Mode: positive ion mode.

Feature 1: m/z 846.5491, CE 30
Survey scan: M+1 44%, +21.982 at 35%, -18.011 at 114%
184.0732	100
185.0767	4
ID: Ion formula probably C44H81NO12P+. (p = 0.81). Elutes at 261 s.
Annotated peaks: 184.0732 C5H15NO4P+

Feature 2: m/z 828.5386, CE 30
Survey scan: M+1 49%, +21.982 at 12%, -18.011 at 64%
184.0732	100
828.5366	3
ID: Tentatively CCCCCC=CCC1C(=CC2OC2CCCC(=O)OC(COC(=O)CCCCCCCCCCCCCCC)COP(=O)([O-])OCC[N+](C)(C)C)C(=O)CC1O or a related isomer (C44H78NO11P, [M+H]+). Likely class: Glycerophospholipids. (p = 0.50). Elutes at 261 s.
Annotated peaks: 184.0732 C5H15NO4P+; 828.5366 C44H79NO11P+ (precursor)
Chance of each structure for C44H78NO11P [M+H]+: CCCCCC=CCC1C(=CC2OC2CCCC(=O)OC(COC(=O)CCCCCCCCCCCCCCC)COP(=O)([O-])OCC[N+](C)(C)C)C(=O)CC1O: 41%; CCCCCCC=CCCCCCCCC(=O)OCC(COP(=O)([O-])OCC[N+](C)(C)C)OC(=O)CCCC=CCC1C(=O)CC(O)C1C=CC(O)CCCCC: 3%; something else: 56%

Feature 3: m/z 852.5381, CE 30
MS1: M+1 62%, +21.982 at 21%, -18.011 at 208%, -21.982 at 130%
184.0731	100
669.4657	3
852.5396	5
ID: Ion formula probably C46H79NO11P+. Likely class: Glycerophospholipids. (p = 0.81). Elutes at 261 s.
Annotated peaks: 184.0731 C5H15NO4P+; 852.5396 C46H79NO11P+ (precursor)

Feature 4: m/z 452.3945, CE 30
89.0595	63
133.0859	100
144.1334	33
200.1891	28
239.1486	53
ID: C24H54NO6+; most likely C24H50O6 as [M+NH4]+. No structure assigned. (p = 0.71) The spectrum may be mixed. Elutes at 262 s.
Annotated peaks: 239.1486 C10H23O6+
Chance of each structure for C24H50O6 [M+NH4]+: CCCCCCCCCCCCCCOCCOCCOCCOCCOCCO: 26%; something else: 74%

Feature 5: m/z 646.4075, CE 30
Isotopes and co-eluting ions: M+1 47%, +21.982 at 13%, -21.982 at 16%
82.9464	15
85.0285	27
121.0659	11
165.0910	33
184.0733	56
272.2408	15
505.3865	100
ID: Ion formula probably C33H61NO9P+. (p = 0.90). Elutes at 263 s.
Annotated peaks: 85.0285 C4H5O2+; 165.0910 C10H13O2+; 184.0733 C5H15NO4P+; 505.3865 C31H53O5+

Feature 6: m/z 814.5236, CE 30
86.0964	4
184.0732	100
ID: Ion formula probably C43H77NO11P+. Likely class: Glycerophospholipids. (p = 0.68) The spectrum may be mixed. Elutes at 263 s.
Annotated peaks: 184.0732 C5H15NO4P+

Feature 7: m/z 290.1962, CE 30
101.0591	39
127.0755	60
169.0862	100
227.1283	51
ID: C14H28NO5+; most likely C14H24O5 as [M+NH4]+. No structure assigned. (p = 0.77) The spectrum may be mixed. Elutes at 263 s.
Annotated peaks: 101.0591 C5H9O2+; 127.0755 C7H11O2+; 227.1283 C12H19O4+

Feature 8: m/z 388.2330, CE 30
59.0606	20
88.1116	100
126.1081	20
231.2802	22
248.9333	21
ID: Ion formula probably C19H34NO7+. Another ion of the same compound would help confirm this. (p = 0.74) The spectrum may be mixed. Elutes at 261 s.
Annotated peaks: 88.1116 C5H14N+

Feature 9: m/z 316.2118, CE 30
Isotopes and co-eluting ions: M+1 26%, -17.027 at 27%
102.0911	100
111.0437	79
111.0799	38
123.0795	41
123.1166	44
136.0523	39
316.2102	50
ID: Ion formula probably C16H30NO5+. (p = 0.84). Elutes at 260 s.
Annotated peaks: 102.0911 C5H12NO+; 111.0437 C6H7O2+; 111.0799 C7H11O+; 123.0795 C8H11O+; 123.1166 C9H15+; 136.0523 C8H8O2+•; 316.2102 C16H30NO5+ (precursor)

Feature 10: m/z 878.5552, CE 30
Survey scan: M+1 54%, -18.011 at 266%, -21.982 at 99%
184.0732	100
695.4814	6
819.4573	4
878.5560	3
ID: Ion formula probably C48H81NO11P+. (p = 0.58). Elutes at 262 s.
Annotated peaks: 184.0732 C5H15NO4P+; 878.5560 C48H81NO11P+ (precursor)

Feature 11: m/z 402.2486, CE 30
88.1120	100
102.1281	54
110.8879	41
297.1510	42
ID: Ion formula probably C20H36NO7+. A better scan would help confirm this. (p = 0.83) The spectrum may be mixed. Elutes at 262 s.
Annotated peaks: 88.1120 C5H14N+; 102.1281 C6H16N+

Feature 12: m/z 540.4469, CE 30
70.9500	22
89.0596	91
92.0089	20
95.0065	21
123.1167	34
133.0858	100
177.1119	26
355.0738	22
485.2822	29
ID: Tentatively CCCCCCCCCCCCCCOCCOCCOCCOCCOCCOCCOCCO or a related isomer (C28H58O8, [M+NH4]+). Likely class: Organooxygen compounds. (p = 0.51) The spectrum may be mixed. Elutes at 261 s.
Annotated peaks: 123.1167 C9H15+
Chance of each structure for C28H58O8 [M+NH4]+: CCCCCCCCCCCCCCOCCOCCOCCOCCOCCOCCOCCO: 33%; something else: 67%

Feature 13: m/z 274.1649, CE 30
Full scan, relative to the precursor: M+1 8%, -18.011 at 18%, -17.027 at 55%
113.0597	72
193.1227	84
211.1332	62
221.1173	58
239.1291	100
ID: Ion formula probably C13H24NO5+. A better scan would help confirm this. (p = 0.88). Elutes at 260 s.
Annotated peaks: 113.0597 C6H9O2+; 193.1227 C12H17O2+; 211.1332 C12H19O3+; 221.1173 C13H17O3+

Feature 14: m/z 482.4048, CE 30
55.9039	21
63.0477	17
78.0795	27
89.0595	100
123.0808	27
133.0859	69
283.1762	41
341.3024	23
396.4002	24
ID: C25H56NO7+; most likely C25H52O7 as [M+NH4]+. No structure assigned. A better scan would help confirm this. (p = 0.87) The spectrum may be mixed. Elutes at 260 s.
Annotated peaks: 123.0808 C8H11O+
Chance of each structure for C25H52O7 [M+NH4]+: CCCCCCCCCCCCCOCCOCCOCCOCCOCCOCCO: 25%; CCCCCCCCCCCC(C)OCCOCCOCCOCCOCCOCCO (in silico): 5%; something else: 70%

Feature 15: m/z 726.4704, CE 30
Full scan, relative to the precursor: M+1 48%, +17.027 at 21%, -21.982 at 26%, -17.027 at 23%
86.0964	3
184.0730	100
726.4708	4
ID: Tentatively the lipid PS O-33:5 (C39H68NO9P, [M+H]+). (p = 0.67). Elutes at 262 s.
Annotated peaks: 184.0730 C5H15NO4P+; 726.4708 C39H69NO9P+ (precursor)

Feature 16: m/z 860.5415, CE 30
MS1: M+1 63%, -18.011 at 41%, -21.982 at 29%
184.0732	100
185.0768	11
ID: Ion formula probably C46H80NNaO10P+. Another ion of the same compound would help confirm this. (p = 0.89). Elutes at 260 s.

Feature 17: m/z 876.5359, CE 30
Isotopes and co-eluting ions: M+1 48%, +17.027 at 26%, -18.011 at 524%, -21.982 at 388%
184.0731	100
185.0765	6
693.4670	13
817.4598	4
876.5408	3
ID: Ion formula probably C46H80NNaO11P+. Another ion of the same compound would help confirm this. (p = 0.70). Elutes at 260 s.

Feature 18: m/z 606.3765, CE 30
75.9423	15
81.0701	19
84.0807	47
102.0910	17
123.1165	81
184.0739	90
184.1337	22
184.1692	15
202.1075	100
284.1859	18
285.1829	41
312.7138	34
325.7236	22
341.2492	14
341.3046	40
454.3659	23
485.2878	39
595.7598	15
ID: Ion formula probably C30H57NO9P+. (p = 0.64) The spectrum may be mixed. Elutes at 260 s.
Annotated peaks: 81.0701 C6H9+; 84.0807 C5H10N+; 102.0910 C5H12NO+; 123.1165 C9H15+; 184.0739 C5H15NO4P+; 184.1337 C10H18NO2+; 184.1692 C11H22NO+; 202.1075 C9H16NO4+; 284.1859 C15H26NO4+; 285.1829 C12H30O5P+; 341.3046 C21H41O3+; 454.3659 C23H53NO5P+; 485.2878 C22H46O9P+

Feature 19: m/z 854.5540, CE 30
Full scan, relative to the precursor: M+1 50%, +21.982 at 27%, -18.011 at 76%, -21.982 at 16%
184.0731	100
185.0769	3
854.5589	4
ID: Ion formula probably C46H81NO11P+. (p = 0.72). Elutes at 261 s.
Annotated peaks: 184.0731 C5H15NO4P+; 854.5589 C46H81NO11P+ (precursor)

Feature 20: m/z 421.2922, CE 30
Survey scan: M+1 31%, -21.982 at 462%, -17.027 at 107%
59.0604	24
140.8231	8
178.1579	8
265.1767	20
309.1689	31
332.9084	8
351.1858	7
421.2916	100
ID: The ion is C23H42NaO5+. Another ion of the same compound would help confirm this. Elutes at 263 s.

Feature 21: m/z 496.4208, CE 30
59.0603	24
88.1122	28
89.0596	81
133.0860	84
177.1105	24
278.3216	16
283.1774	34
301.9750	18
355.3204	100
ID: Ion formula probably C26H58NO7+. A better scan would help confirm this. The spectrum may be mixed. Elutes at 263 s.

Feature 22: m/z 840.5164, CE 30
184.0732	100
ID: Ion formula probably C46H76NNaO9P+. Another ion of the same compound would help confirm this. (p = 0.79) The spectrum may be mixed. Elutes at 260 s.

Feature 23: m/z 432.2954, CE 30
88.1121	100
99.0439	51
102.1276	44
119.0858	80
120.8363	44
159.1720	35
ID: Ion formula probably C22H42NO7+. A better scan would help confirm this. (p = 0.71) The spectrum may be mixed. Elutes at 261 s.
Annotated peaks: 88.1121 C5H14N+; 99.0439 C5H7O2+; 102.1276 C6H16N+; 119.0858 C9H11+

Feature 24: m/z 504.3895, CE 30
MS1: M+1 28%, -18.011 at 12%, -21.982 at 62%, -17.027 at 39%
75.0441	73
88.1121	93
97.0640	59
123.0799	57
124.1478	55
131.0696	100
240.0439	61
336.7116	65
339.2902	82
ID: The ion is C27H54NO7+. A better scan would help confirm this. (p = 0.97). Elutes at 262 s.
Annotated peaks: 75.0441 C3H7O2+; 97.0640 C6H9O+; 123.0799 C8H11O+; 131.0696 C6H11O3+

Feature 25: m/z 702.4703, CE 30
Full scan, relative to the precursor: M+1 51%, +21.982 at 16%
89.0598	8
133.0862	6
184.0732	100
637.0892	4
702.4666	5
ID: Tentatively the lipid PS O-31:3 (C37H68NO9P, [M+H]+). A better scan would help confirm this. (p = 0.67). Elutes at 263 s.
Annotated peaks: 184.0732 C5H15NO4P+; 702.4666 C37H69NO9P+ (precursor)

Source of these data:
Organism or sample type: Caenorhabditis elegans
Mass spectrometer: Thermo Orbitrap ID-X Tribrid
Sample: medium: NGM plates with OP50, 51 mM NaCl; material: whole worms (day 1 adults); genotype: osm-8(dr170) ptr-23(dr180) double mutant; time: day 1 adult; method: positive mode lipidomics, C18; chromatography: Reversed phase; Thermo Accucore Vanquish C18+ UHPLC (100 x 2.1mm, 1.5um)
Project: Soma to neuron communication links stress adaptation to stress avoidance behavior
